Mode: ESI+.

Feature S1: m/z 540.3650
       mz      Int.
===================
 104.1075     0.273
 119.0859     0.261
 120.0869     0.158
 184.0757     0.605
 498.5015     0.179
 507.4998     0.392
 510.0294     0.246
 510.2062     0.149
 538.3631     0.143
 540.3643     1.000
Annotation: Best ion formula, uncertain: C26H55NO8P+. This scan alone may not settle the call. Elutes at 6.2 min.

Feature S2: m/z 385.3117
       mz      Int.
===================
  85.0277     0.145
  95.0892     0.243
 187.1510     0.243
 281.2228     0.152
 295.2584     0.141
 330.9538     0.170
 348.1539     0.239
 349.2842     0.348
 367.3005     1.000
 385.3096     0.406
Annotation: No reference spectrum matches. No confident formula. Precursor loses H2O to 367.3005. Elutes at 6.6 min.

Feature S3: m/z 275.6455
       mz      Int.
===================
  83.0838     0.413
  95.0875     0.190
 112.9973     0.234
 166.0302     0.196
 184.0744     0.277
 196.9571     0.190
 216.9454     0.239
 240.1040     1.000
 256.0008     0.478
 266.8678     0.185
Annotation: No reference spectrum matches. No confident formula. Elutes at 6.7 min.

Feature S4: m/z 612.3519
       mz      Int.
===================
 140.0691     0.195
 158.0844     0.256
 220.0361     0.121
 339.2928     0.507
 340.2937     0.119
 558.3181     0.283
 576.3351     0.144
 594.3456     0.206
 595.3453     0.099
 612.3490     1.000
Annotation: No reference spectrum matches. No confident formula. Elutes at 7.3 min.

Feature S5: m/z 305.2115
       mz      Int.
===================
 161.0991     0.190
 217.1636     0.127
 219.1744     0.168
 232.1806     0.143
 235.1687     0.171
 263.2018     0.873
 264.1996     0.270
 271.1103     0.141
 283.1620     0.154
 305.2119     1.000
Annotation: Best ion formula, uncertain: C19H29O3+. Elutes at 7.3 min.

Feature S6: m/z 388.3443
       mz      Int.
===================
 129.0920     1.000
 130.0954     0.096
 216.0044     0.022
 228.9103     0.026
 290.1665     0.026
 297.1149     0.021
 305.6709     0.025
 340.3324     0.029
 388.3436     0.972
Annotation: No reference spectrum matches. Candidate ion formulas, none certain: C22H46NO4+ 0.15. Small ions: 129.0920 C7H13O2+. Elutes at 7.4 min.

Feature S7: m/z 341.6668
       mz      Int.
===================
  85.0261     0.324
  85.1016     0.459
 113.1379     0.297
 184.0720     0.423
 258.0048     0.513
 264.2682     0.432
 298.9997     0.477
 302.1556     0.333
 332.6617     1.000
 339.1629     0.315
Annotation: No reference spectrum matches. No confident formula. Small ions: 85.1016 C6H13+. Elutes at 7.8 min.

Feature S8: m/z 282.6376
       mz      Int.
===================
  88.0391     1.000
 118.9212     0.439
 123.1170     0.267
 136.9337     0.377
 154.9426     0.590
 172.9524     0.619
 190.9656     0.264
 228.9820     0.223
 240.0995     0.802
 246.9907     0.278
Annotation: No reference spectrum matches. No confident formula. Elutes at 8.0 min.

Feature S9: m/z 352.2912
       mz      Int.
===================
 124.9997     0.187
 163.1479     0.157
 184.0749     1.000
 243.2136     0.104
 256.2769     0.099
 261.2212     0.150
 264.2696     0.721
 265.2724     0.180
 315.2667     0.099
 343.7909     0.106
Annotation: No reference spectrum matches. No confident formula. Elutes at 8.3 min.

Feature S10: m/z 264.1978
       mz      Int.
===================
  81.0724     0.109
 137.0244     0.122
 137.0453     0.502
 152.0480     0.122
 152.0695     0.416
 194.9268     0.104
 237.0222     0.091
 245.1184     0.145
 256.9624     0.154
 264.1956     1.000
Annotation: Best ion formula, uncertain: C16H26NO2+. May be an in-source fragment. Elutes at 8.4 min.

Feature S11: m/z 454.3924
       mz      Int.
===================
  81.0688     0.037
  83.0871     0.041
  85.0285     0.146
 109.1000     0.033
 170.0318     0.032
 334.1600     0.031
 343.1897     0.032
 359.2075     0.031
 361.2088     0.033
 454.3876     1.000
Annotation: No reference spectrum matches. No confident formula. Small ions: 85.0285 C4H5O2+. Elutes at 8.8 min.

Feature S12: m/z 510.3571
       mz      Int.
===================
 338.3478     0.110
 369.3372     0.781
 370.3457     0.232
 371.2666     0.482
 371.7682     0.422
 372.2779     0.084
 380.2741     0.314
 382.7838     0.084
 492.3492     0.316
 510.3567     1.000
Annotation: Best ion formula, uncertain: C25H53NO7P+. Elutes at 9.0 min.

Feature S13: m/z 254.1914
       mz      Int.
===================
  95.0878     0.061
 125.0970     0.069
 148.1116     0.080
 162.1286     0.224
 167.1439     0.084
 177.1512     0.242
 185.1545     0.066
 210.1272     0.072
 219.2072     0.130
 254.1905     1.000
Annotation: Best ion formula, uncertain: C18H24N+. Elutes at 9.2 min.

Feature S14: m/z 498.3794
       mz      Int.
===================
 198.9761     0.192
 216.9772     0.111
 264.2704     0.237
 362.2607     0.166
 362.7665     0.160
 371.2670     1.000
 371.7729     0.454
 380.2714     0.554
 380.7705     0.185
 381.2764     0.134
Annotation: Best ion formula, uncertain: C28H52NO6+. Elutes at 9.2 min.

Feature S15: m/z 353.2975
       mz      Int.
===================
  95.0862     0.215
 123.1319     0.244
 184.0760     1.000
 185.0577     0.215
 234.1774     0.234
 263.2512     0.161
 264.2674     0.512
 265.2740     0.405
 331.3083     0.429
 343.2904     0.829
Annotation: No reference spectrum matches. No confident formula. Small ions: 95.0862 C7H11+. Elutes at 10.8 min.

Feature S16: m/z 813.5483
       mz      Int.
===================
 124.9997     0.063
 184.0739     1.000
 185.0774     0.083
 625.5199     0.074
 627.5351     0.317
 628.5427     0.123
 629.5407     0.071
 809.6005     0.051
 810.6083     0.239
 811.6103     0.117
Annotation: Best ion formula, uncertain: C44H79NO10P+. The selected precursor is its M+1 isotope peak. Elutes at 11.3 min.

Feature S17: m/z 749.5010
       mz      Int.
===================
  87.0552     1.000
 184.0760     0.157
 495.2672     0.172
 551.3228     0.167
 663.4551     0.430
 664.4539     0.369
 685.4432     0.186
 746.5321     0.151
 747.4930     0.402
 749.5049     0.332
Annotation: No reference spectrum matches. No confident formula. Small ions: 87.0552 C3H7N2O+. Elutes at 14.3 min.

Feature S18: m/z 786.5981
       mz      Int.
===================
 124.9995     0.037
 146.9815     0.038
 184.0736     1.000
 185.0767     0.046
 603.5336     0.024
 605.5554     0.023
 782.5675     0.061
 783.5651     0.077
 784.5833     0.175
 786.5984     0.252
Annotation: Best ion formula, uncertain: C44H85NO8P+. This scan alone may not settle the call. Elutes at 14.7 min.

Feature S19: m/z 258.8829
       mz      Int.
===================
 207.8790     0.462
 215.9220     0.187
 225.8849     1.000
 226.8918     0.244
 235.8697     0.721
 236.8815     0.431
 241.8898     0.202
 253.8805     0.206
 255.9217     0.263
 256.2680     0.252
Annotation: Likely inorganic or metal-containing ion. Elutes at 15.0 min.

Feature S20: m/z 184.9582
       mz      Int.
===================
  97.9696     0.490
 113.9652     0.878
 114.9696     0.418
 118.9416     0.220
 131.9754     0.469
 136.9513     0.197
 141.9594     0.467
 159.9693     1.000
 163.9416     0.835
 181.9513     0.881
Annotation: Likely inorganic or metal-containing ion. Elutes at 15.0 min.

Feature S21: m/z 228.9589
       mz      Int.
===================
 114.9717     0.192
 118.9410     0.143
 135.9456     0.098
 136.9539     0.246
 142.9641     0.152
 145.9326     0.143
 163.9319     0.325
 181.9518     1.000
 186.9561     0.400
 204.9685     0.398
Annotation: Likely inorganic or metal-containing ion. Elutes at 15.0 min.

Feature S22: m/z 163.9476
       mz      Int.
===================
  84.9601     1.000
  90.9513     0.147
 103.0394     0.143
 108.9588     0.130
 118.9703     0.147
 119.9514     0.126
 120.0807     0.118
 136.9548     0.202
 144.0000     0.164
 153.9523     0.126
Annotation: Likely inorganic or metal-containing ion. Elutes at 15.0 min.

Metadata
Species: Mus musculus
Instrument: maXis
Study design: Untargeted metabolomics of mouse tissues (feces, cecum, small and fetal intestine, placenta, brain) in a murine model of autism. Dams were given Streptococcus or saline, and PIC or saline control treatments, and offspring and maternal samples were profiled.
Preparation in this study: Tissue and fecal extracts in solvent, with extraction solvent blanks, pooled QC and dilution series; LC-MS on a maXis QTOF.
Material: fetal intestine
Treatment: control with PIC
Project: CalTech murine model autism study
